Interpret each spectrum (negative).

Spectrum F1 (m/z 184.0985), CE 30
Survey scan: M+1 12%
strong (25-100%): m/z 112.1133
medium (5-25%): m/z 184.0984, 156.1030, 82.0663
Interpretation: Best ion formula, uncertain: C9H14NO3-. (p = 0.74). tR 449 s.
Peak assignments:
184.0984 precursor
156.1030 C8H14NO2- loss of CO
112.1133 C7H14N- loss of C2O3
82.0663 C5H8N-

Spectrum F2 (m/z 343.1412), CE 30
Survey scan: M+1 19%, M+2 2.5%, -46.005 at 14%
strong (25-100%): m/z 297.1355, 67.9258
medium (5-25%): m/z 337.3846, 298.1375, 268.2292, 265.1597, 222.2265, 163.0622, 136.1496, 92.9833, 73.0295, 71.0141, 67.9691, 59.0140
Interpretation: Ion formula C16H23O8-; adduct and structure open. This scan alone may not settle the call. (p = 0.97). tR 471 s.
Peak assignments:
297.1355 C15H21O6- loss of CH2O2
163.0622 C6H11O5-
92.9833 CHO5-
73.0295 C3H5O2-
71.0141 C3H3O2-
59.0140 C2H3O2-

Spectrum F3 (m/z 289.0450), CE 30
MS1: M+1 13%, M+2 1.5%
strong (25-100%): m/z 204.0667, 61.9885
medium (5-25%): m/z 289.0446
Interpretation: Best ion formula, uncertain: C11H10N2NaO6-. This ion alone may not settle the call. (p = 0.86). tR 449 s.

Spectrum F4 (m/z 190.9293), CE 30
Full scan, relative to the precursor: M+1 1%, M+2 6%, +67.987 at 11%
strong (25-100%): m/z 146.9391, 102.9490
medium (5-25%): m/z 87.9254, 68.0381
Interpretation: Likely inorganic or metal-containing ion. (p = 0.80). tR 475 s.

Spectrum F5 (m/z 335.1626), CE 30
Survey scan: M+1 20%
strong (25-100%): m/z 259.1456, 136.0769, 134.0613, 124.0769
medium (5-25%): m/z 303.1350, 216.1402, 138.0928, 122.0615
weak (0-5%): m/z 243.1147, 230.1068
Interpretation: Likely formula C17H24N2O5 ([M-H]-, ion C17H23N2O5-). (p = 0.73). tR 464 s.
Peak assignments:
303.1350 C16H19N2O4- loss of CH4O
259.1456 C15H19N2O2- loss of C2H4O3
243.1147 C14H15N2O2- loss of C3H8O3
216.1402 C14H18NO-
138.0928 C8H12NO-
136.0769 C8H10NO-
134.0613 C8H8NO-
124.0769 C7H10NO-
122.0615 C7H8NO-

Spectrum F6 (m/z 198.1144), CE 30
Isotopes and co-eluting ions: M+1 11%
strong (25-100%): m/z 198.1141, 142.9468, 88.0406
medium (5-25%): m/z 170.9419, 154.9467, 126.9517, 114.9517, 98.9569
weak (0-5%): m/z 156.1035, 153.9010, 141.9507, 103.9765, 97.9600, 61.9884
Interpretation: Formula: undetermined. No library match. tR 474 s.

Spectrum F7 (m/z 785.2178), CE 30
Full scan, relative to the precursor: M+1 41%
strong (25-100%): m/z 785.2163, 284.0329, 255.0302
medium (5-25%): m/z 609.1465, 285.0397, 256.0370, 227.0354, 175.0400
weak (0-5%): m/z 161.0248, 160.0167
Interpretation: Likely formula C34H42O21 ([M-H]-, ion C34H41O21-). (p = 0.76). tR 441 s.
Peak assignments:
785.2163 precursor
609.1465 C27H29O16-
285.0397 C15H9O6-
284.0329 C15H8O6-•
227.0354 C13H7O4-
175.0400 C10H7O3-
161.0248 C9H5O3-

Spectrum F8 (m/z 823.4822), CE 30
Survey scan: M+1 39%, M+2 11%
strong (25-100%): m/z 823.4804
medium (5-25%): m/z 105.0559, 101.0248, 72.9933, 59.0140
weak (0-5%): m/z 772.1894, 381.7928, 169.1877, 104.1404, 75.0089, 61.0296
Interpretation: Formula: undetermined. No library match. tR 494 s.

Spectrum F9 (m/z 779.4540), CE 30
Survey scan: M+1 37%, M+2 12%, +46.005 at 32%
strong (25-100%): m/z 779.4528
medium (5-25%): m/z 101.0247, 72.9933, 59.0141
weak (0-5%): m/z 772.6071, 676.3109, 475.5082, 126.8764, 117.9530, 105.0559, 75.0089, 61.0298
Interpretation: Formula: undetermined. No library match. tR 485 s.

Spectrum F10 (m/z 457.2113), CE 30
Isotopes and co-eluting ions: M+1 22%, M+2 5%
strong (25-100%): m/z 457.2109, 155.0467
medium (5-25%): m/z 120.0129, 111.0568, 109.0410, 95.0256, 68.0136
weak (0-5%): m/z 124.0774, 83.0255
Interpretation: Best ion formula, uncertain: C23H29N4O6-. (p = 0.51). tR 492 s.
Peak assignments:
457.2109 precursor
155.0467 C6H7N2O3-
124.0774 C7H10NO-
111.0568 C5H7N2O-
109.0410 C5H5N2O-
95.0256 C4H3N2O-
83.0255 C3H3N2O-
68.0136 C3H2NO-

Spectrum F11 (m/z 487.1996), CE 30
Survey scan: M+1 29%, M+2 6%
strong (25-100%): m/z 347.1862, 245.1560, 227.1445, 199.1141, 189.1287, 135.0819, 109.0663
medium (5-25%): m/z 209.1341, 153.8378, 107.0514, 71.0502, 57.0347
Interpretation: Best ion formula, uncertain: C26H31O9-. (p = 0.51). tR 477 s.
Peak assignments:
347.1862 C20H27O5-
227.1445 C16H19O-
209.1341 C16H17-
189.1287 C13H17O-
135.0819 C9H11O-
109.0663 C7H9O-
71.0502 C4H7O-
57.0347 C3H5O-

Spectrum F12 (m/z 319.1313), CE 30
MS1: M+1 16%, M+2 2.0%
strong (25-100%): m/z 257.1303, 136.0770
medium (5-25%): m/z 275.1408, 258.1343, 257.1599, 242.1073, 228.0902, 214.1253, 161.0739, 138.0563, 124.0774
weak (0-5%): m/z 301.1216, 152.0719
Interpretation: Likely formula C16H20N2O5 ([M-H]-, ion C16H19N2O5-). (p = 0.71). tR 490 s.
Peak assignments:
275.1408 C15H19N2O3- loss of CO2
257.1303 C15H17N2O2- loss of CH2O3
152.0719 C8H10NO2-
138.0563 C7H8NO2-
136.0770 C8H10NO-
124.0774 C7H10NO-

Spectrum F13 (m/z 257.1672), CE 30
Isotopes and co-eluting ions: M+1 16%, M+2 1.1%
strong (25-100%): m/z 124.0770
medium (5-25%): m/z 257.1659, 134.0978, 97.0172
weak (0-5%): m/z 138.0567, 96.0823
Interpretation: Best ion formula, uncertain: C16H21N2O-. (p = 0.51). tR 486 s.
Peak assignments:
257.1659 precursor
134.0978 C9H12N-
124.0770 C7H10NO-
96.0823 C6H10N-

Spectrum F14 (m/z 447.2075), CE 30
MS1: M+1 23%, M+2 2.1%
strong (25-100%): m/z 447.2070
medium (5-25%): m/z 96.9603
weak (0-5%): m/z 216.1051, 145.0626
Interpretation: Best ion formula, uncertain: C21H35O8S-. This scan alone may not settle the call. (p = 0.79). tR 475 s.
Peak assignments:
447.2070 precursor
96.9603 HO4S-

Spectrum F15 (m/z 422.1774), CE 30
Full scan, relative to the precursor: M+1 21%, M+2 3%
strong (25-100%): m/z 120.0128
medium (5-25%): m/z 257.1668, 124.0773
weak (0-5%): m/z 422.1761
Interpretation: Likely formula C20H29N3O5S ([M-H]-, ion C20H28N3O5S-). (p = 0.85). tR 467 s.
Peak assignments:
422.1761 precursor
257.1668 C16H21N2O-
124.0773 C7H10NO-
120.0128 C3H6NO2S-

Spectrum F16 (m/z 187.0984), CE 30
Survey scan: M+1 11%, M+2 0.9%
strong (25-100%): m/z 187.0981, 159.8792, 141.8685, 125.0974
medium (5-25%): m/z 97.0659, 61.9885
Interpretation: Best ion formula, uncertain: C9H15O4-. The call may need more than this one scan. (p = 0.61). tR 487 s.
Peak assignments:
187.0981 precursor
125.0974 C8H13O- loss of CH2O3
97.0659 C6H9O- loss of C3H6O3

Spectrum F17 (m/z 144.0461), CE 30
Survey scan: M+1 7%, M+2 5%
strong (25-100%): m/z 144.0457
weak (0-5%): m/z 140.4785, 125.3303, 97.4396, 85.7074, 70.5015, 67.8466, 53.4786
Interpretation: Best ion formula, uncertain: C9H6NO-. This scan alone may not settle the call. tR 471 s.

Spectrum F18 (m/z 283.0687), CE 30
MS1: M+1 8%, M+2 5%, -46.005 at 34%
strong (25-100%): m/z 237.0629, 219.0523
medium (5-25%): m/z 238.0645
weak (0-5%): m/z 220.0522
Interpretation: Mass differences fit CH2O2 to 237.0629, CH2O2 + H2O to 219.0523. Formula candidates: C10H11N4O6- 0.93. If C10H11N4O6-: fragment formulas: 237.0629 C9H9N4O4-, 219.0523 C9H7N4O3-. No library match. tR 480 s.

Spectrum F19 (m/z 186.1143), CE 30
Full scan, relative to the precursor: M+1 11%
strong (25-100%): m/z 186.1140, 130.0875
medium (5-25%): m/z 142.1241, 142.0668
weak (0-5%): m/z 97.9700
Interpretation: Likely formula C9H17NO3 ([M-H]-, ion C9H16NO3-). This scan alone may not settle the call. (p = 0.92). tR 444 s.
Peak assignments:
186.1140 precursor
142.1241 C8H16NO- loss of CO2
130.0875 C6H12NO2- loss of C3H4O

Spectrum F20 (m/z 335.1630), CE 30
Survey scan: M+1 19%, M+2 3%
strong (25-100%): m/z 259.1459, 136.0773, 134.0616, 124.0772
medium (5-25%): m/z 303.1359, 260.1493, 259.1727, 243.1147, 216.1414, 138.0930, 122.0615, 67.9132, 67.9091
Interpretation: Likely formula C17H24N2O5 ([M-H]-, ion C17H23N2O5-). (p = 0.72). tR 495 s.
Peak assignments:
303.1359 C16H19N2O4- loss of CH4O
259.1459 C15H19N2O2- loss of C2H4O3
243.1147 C14H15N2O2- loss of C3H8O3
138.0930 C8H12NO-
136.0773 C8H10NO-
134.0616 C8H8NO-
124.0772 C7H10NO-
122.0615 C7H8NO-

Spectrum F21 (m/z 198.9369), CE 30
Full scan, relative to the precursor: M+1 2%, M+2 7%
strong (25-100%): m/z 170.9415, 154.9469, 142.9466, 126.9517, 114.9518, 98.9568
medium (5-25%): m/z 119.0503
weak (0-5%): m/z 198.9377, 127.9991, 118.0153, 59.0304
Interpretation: Likely inorganic or metal-containing ion. (p = 0.80). tR 433 s.

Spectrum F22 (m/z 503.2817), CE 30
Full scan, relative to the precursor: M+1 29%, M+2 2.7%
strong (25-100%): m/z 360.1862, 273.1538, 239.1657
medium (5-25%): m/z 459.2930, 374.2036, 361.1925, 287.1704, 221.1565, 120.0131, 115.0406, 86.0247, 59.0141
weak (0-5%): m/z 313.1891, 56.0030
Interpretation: Formula: undetermined. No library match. tR 472 s.

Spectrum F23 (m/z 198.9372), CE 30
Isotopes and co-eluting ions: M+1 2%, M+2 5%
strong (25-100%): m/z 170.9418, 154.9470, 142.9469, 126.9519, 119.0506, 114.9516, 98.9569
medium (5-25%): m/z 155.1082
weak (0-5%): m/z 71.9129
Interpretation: Likely inorganic or metal-containing ion. (p = 0.80). tR 456 s.

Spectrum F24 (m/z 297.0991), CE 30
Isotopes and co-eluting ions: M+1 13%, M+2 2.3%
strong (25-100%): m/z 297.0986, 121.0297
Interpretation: Likely formula C14H18O7 ([M-H]-, ion C14H17O7-). (p = 0.85). tR 462 s.
Chance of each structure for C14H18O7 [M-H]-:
4-[2-[2-(2-hydroxyethoxy)ethoxy]ethoxycarbonyl]benzoic acid, O=C(O)c1ccc(C(=O)OCCOCCOCCO)cc1: 0.49
3-[2-[2-(2-hydroxyethoxy)ethoxy]ethoxycarbonyl]benzoic acid, O=C(O)c1cccc(C(=O)OCCOCCOCCO)c1: 0.12
something else: 0.39
Peak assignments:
297.0986 precursor
121.0297 C7H5O2-

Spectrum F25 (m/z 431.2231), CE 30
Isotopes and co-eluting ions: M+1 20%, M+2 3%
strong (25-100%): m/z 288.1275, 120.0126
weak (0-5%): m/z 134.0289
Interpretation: Formula candidates: C20H35N2O6S- 0.32. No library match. tR 433 s.

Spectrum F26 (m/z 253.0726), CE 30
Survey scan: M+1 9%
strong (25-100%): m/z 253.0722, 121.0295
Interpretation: Best ion formula, uncertain: C12H13O6-. (p = 0.67). tR 434 s.
Chance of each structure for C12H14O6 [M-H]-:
4-[2-(2-hydroxyethoxy)ethoxycarbonyl]benzoic acid, O=C(O)c1ccc(C(=O)OCCOCCO)cc1: 0.18
4-(2,4-dihydroxybutoxycarbonyl)benzoic acid, O=C(O)c1ccc(C(=O)OCC(O)CCO)cc1: 0.03
something else: 0.79
Peak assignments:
253.0722 precursor
121.0295 C7H5O2-

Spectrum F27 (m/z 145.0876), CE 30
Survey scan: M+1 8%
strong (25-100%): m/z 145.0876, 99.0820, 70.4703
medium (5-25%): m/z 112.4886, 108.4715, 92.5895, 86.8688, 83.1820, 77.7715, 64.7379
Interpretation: Ion formula C7H13O3-; adduct and structure open. This scan alone may not settle the call. tR 488 s.

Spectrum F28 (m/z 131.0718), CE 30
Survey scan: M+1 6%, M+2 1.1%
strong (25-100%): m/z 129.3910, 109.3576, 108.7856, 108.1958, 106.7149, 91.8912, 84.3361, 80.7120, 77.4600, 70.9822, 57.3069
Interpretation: Ion formula C6H11O3-; adduct and structure open. This scan alone may not settle the call. Much of the strong signal is not assigned to this ion. tR 466 s.

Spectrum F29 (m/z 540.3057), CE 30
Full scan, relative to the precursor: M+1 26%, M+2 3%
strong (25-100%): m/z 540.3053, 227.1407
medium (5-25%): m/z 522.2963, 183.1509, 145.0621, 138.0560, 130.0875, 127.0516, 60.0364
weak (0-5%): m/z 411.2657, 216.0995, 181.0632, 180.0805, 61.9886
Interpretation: Formula: undetermined. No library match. tR 448 s.

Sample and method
Acquired on: Thermo Scientific Q Exactive Plus
